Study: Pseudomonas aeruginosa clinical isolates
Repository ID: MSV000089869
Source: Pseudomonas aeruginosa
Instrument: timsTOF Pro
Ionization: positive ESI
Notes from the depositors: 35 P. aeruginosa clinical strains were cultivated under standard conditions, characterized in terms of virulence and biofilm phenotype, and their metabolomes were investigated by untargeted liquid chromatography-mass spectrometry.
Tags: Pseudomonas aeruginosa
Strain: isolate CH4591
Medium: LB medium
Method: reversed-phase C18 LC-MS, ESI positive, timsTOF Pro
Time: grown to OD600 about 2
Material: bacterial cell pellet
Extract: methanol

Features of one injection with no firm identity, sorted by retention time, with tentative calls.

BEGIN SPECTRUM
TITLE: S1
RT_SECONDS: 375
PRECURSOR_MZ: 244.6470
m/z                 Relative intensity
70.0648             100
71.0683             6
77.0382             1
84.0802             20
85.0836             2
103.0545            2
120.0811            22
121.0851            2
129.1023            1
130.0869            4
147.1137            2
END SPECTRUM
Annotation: Formula: undetermined. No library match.

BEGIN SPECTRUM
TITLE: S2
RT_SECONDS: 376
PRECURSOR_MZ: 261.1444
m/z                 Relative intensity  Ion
56.0494             13                  C3H6N+
57.0530             2
61.0108             7
70.0650             10                  C4H8N+
84.0443             100                 C4H6NO+
84.0805             7                   C5H10N+
85.0491             3
86.0590             3
86.0962             59                  C5H12N+
87.0994             3
102.0550            3
104.0534            12
120.0810            2
129.1024            2
130.0508            13                  C5H8NO3+
132.1021            19                  C6H14NO2+
133.0316            8
134.0333            2
142.0504            5                   C6H8NO3+
147.1145            2
150.0591            13
167.0821            16                  C8H11N2O2+ (loss of C3H10O3)
168.0857            2
198.1127            9                   C10H16NO3+ (loss of CH5NO2)
199.1164            1
213.0873            7                   C9H13N2O4+ (loss of C2H8O)
244.1198            3
245.1215            2
END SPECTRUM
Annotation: [M+H]+ of C11H20N2O5; a weak lead is gamma-Glutamylleucine, CC(C)CC(NC(=O)CCC(N)C(=O)O)C(=O)O or something close to it.
Structure candidates for C11H20N2O5 [M+H]+, most likely first: gamma-Glutamylleucine, CC(C)CC(NC(=O)CCC(N)C(=O)O)C(=O)O: 37%; gamma-Glu-Ile, CCC(C)C(NC(=O)CCC(N)C(=O)O)C(=O)O: 11%; 2-[[(4S)-4-amino-4-carboxybutanoyl]amino]hexanoic acid, CCCCC(NC(=O)CCC(N)C(=O)O)C(=O)O: 3%; something else: 49%

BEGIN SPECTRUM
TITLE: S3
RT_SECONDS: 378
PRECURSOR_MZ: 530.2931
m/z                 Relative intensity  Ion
55.0542             9                   C4H7+
69.0690             10
70.0281             11                  C3H4NO+
70.0651             29                  C4H8N+
72.0803             100                 C4H10N+
73.0843             7
84.0443             22                  C4H6NO+
84.0801             13                  C5H10N+
86.0961             72                  C5H12N+
87.0553             10                  C3H7N2O+
129.1029            38                  C6H13N2O+
130.0498            23                  C5H8NO3+
136.0402            15                  C7H6NO2+
147.0766            26                  C5H11N2O3+
157.0976            8                   C7H13N2O2+
167.0462            7                   C7H7N2O3+
171.1125            14                  C8H15N2O2+
185.0563            10                  C7H9N2O4+
214.1203            12
227.0657            8
244.0924            47                  C9H14N3O5+
244.1300            8
261.1198            65                  C9H17N4O5+
270.1830            7
271.1404            7
384.2237            8                   C17H30N5O5+
400.1801            8
530.2936            8                   C22H40N7O8+ (precursor)
END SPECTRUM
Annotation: [M+H]+ of C22H39N7O8; a weak lead is CCC(C)C(N)C(=O)NCC(=O)NC(C(=O)NC(CC(N)=O)C(=O)NC(CCC(N)=O)C(=O)O)C(C)C or something close to it. Class: Polypeptides.
Structure candidates for C22H39N7O8 [M+H]+, most likely first: CCC(C)C(N)C(=O)NCC(=O)NC(C(=O)NC(CC(N)=O)C(=O)NC(CCC(N)=O)C(=O)O)C(C)C: 31%; something else: 69%

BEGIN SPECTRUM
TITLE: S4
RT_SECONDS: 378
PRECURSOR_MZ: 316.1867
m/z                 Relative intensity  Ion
56.0559             2
60.0441             13                  C2H6NO+
67.0530             3
69.0701             2
70.0650             100                 C4H8N+
71.0681             3
72.0789             4
76.0388             2
84.0438             8                   C4H6NO+
84.0807             12                  C5H10N+
86.0965             19                  C5H12N+
102.0539            4
115.0913            3
125.0739            3
126.0529            2
129.1014            5
130.0658            3
136.0753            4
140.0808            2
157.0974            24                  C7H13N2O2+
158.0999            3
169.1353            3
183.1505            3
185.0918            7                   C8H13N2O3+
227.1393            2
229.1551            27                  C11H21N2O3+ (loss of C3H5NO2)
230.1559            3
272.1332            2
END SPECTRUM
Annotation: [M+H]+ of C14H25N3O5; a weak lead is Ser-Pro-Ile, CCC(C)C(NC(=O)C1CCCN1C(=O)C(N)CO)C(=O)O or something close to it.
Structure candidates for C14H25N3O5 [M+H]+, most likely first: Ser-Pro-Ile, CCC(C)C(NC(=O)C1CCCN1C(=O)C(N)CO)C(=O)O: 53%; Ser-Pro-Leu, CC(C)CC(NC(=O)C1CCCN1C(=O)C(N)CO)C(=O)O: 10%; something else: 37%

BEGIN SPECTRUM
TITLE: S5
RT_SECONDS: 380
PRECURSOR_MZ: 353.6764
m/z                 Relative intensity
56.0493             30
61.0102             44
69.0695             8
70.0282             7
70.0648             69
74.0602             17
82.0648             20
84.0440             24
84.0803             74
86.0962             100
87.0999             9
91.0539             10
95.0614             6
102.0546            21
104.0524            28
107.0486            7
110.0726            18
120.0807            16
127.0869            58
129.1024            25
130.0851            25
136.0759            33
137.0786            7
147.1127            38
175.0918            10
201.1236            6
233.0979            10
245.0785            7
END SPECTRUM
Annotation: Small ions: 147.1127 C6H15N2O2+, 136.0759 C8H10NO+, 129.1024 C6H13N2O+, 127.0869 C6H11N2O+, 120.0807 C8H10N+, 102.0546 C4H8NO2+, 91.0539 C7H7+, 86.0962 C5H12N+, 84.0803 C5H10N+, 84.0440 C4H6NO+, 82.0648 C5H8N+, 74.0602 C3H8NO+, 70.0648 C4H8N+, 69.0695 C5H9+, 56.0493 C3H6N+. Commonly read as 136.0759 (tyrosine immonium), 120.0807 (phenylalanine immonium), 86.0962 (leucine or isoleucine immonium), though other structures fit. Formula: undetermined. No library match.

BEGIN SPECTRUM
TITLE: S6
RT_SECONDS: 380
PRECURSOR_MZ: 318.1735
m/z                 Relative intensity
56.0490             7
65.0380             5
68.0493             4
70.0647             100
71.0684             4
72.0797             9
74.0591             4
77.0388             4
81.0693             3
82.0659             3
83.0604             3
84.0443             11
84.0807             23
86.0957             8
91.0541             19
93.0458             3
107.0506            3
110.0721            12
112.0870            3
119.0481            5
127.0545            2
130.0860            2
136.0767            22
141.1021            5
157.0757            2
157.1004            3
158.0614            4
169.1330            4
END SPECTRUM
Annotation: Small ions: 91.0541 C7H7+, 84.0807 C5H10N+, 84.0443 C4H6NO+, 70.0647 C4H8N+, 65.0380 C5H5+, 56.0490 C3H6N+. Commonly read as 91.0541 (benzyl or tropylium), 84.0807 (lysine or pipecolate immonium), 70.0647 (proline immonium), though other structures fit. Formula candidates: C18H25ClN3+, score 0.47. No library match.

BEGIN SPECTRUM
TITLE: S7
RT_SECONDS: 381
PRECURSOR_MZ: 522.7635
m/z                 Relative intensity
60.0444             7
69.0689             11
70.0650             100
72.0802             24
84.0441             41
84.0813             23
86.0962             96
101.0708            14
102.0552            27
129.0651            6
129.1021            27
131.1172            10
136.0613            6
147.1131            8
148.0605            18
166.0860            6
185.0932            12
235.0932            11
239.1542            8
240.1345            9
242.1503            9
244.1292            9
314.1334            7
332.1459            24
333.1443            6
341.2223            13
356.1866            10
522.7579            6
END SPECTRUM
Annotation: Small ions: 147.1131 C6H15N2O2+, 102.0552 C4H8NO2+, 101.0708 C4H9N2O+, 86.0962 C5H12N+, 84.0813 C5H10N+, 84.0441 C4H6NO+, 72.0802 C4H10N+, 70.0650 C4H8N+, 60.0444 C2H6NO+. Commonly read as 86.0962 (leucine or isoleucine immonium), 84.0813 (lysine or pipecolate immonium), 84.0441 (glutamate or glutamine fragment), though other structures fit. Formula: undetermined. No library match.

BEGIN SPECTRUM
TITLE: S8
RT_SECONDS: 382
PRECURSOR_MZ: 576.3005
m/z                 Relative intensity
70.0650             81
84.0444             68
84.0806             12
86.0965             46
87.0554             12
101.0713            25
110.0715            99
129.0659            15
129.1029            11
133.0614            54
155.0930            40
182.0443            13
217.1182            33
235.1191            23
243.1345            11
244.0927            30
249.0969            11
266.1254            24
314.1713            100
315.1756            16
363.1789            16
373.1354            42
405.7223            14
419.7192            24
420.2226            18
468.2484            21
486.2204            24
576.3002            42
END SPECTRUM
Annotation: Small ions: 155.0930 C6H11N4O+, 129.1029 C6H13N2O+, 129.0659 C5H9N2O2+, 110.0715 C5H8N3+, 101.0713 C4H9N2O+, 87.0554 C3H7N2O+, 86.0965 C5H12N+, 84.0806 C5H10N+, 84.0444 C4H6NO+, 70.0650 C4H8N+. Commonly read as 110.0715 (histidine immonium), 86.0965 (leucine or isoleucine immonium), 84.0444 (glutamate or glutamine fragment), though other structures fit. Formula: undetermined. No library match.
